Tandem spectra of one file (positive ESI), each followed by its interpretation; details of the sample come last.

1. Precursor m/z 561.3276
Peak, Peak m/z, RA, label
1, 107.087, 194, C8H11+
2, 111.084, 121, 
3, 125.100, 312, 
4, 129.092, 142, C7H13O2+
5, 139.076, 148, C8H11O2+
6, 157.088, 151, C8H13O3+
7, 175.099, 145, 
8, 175.165, 124, 
9, 184.076, 142, 
10, 189.112, 527, C9H17O4+
11, 213.113, 578, C11H17O4+
12, 227.130, 515, C12H19O4+
13, 228.129, 121, 
14, 231.124, 151, C11H19O5+
15, 239.099, 121, 
16, 245.139, 272, C12H21O5+
17, 295.186, 179, 
18, 355.215, 578, C19H31O6+
19, 356.216, 300, 
20, 369.229, 427, C20H33O6+
21, 373.225, 999, C19H33O7+
22, 374.226, 179, 
23, 383.203, 139, C20H31O7+
24, 387.205, 166, C19H31O8+
25, 387.240, 620, C20H35O7+
26, 388.245, 160, 
27, 401.219, 666, C20H33O8+
28, 402.219, 354, 
29, 415.234, 330, C21H35O8+
30, 525.309, 584, C28H45O9+ (loss of 2 H2O)
31, 526.309, 145, 
32, 543.317, 917, C28H47O10+ (loss of H2O)
33, 544.321, 272, 
34, 545.320, 157, 
35, 559.290, 127, 
36, 559.329, 148, 
Result: Ion formula probably C28H49O11+. Retention 297 s.

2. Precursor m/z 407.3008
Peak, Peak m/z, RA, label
1, 99.081, 425, C6H11O+
2, 100.086, 60, 
3, 101.098, 99, C6H13O+
4, 115.074, 95, C6H11O2+
5, 117.092, 89, C6H13O2+
6, 157.123, 999, C9H17O2+
7, 158.128, 74, 
8, 175.135, 131, C9H19O3+
9, 193.144, 42, C9H21O4+
10, 215.163, 296, C12H23O3+
11, 216.165, 44, 
12, 233.177, 101, C12H25O4+
13, 251.192, 35, 
14, 273.209, 33, 
15, 407.301, 268, C21H43O7+ precursor
Result: C21H43O7+; most likely C21H42O7 as [M+H]+. No structure assigned. Retention 298 s.
Ranked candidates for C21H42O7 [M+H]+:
  C=CCOCC(C)OCC(C)OCC(C)OCC(C)OCC(C)OCC(C)O 45%
  other 55%

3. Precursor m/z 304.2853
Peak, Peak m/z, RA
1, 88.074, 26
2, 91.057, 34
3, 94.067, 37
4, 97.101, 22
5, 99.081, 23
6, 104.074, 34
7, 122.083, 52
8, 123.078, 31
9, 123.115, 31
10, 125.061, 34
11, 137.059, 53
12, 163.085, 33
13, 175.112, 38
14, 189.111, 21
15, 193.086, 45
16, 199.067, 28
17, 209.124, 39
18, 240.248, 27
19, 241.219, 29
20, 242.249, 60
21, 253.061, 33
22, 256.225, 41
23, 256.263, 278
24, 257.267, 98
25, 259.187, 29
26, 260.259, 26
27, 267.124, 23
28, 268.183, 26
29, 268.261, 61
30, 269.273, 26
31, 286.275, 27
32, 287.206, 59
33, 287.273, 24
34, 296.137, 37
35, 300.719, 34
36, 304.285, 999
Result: Ion formula probably C17H38NO3+. This scan alone may not settle the call. Retention 299 s.

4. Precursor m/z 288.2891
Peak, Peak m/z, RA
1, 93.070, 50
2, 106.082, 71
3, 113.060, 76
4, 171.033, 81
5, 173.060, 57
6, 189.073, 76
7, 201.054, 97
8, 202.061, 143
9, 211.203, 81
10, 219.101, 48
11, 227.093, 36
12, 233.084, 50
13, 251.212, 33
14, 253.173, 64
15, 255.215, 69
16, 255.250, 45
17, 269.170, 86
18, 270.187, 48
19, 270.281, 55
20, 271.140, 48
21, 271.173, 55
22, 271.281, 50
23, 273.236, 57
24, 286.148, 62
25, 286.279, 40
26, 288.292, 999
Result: Composition C17H38NO2+; not identified further. This scan alone may not settle the call. Retention 297 s.

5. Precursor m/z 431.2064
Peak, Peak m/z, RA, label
1, 111.044, 31, 
2, 123.049, 38, 
3, 129.054, 36, 
4, 133.066, 908, C9H9O+
5, 134.070, 84, 
6, 147.067, 39, 
7, 279.128, 51, 
8, 297.134, 477, C15H21O6+
9, 298.136, 62, 
10, 299.128, 44, C18H19O4+
11, 327.126, 30, 
12, 387.237, 89, 
13, 429.167, 39, 
14, 429.221, 117, 
15, 429.284, 999, 
Result: C24H31O7+; most likely C24H30O7 as [M+H]+. No structure assigned. This scan alone may not settle the call. Retention 296 s.

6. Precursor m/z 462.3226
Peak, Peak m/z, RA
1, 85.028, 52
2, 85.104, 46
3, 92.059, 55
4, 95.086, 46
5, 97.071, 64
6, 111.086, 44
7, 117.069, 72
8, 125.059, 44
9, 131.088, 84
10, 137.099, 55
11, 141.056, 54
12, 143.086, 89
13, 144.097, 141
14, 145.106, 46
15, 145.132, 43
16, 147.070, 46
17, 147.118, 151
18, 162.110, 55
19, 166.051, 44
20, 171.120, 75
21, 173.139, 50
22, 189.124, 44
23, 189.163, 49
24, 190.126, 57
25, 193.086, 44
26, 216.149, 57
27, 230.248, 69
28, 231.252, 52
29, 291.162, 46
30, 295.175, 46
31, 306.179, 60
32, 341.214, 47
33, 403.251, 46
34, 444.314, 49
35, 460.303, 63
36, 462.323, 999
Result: Ion formula probably C27H44NO5+. Retention 297 s.

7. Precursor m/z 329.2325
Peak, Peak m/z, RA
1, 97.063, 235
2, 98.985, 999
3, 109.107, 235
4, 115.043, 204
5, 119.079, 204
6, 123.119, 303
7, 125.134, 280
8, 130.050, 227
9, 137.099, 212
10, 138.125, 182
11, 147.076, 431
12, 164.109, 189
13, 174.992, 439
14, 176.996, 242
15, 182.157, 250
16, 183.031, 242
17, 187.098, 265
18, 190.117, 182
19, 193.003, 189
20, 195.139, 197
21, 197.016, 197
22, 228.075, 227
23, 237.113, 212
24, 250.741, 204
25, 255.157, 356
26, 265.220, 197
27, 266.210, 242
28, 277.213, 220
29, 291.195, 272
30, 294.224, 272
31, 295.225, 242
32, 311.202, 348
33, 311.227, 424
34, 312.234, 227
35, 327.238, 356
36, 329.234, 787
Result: Small ions: 125.134 C9H17+, 123.119 C9H15+. Retention 295 s.

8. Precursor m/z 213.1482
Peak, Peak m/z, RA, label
1, 87.996, 193, 
2, 95.086, 175, C7H11+
3, 109.101, 126, C8H13+
4, 129.095, 108, 
5, 139.071, 169, 
6, 149.119, 265, C7H17O3+ (loss of C5H4)
7, 149.128, 150, 
8, 149.134, 211, C11H17+ (loss of CH2O2 + H2O)
9, 151.148, 175, C11H19+ (loss of CH2O3)
10, 153.088, 175, 
11, 159.109, 132, 
12, 161.094, 132, C11H13O+ (loss of CH8O2)
13, 167.141, 199, C11H19O+ (loss of CH2O2)
14, 168.074, 180, 
15, 178.105, 199, 
16, 179.148, 223, 
17, 186.094, 102, 
18, 194.150, 78, 
19, 195.098, 187, 
20, 195.138, 999, C12H19O2+ (loss of H2O)
21, 213.150, 180, C12H21O3+ precursor
Result: C12H21O3+; most likely C12H20O3 as [M+H]+. No structure assigned. Retention 293 s.

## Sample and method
Species: Homo sapiens
MS platform: maXis
Run details: clinical group: healthy; time: Week 11; material: skin swab, armpit; method: reverse phase C18, positive ESI, Maxis Impact II
Study: Lululemon clothes study
